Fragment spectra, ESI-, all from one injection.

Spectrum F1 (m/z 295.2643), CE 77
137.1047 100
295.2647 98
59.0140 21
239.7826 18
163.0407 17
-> Ion formula C19H35O2-; adduct and structure open. This scan alone may not settle the call. The spectrum may be mixed. RT 336 s.

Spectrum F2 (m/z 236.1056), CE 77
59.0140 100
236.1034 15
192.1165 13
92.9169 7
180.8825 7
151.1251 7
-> No confident formula. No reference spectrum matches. The spectrum may be mixed. RT 360 s.

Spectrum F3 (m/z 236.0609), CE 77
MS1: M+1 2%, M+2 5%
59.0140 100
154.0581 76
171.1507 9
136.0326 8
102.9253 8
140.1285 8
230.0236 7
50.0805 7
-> No confident formula. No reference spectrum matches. RT 377 s.

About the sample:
Organism: Escherichia coli
MS platform: Thermo Orbitrap Exploris 240
Sample metadata: time: 4 h; material: bacterial cell pellet; strain: clinical isolate; treatment: untreated growth control
Project: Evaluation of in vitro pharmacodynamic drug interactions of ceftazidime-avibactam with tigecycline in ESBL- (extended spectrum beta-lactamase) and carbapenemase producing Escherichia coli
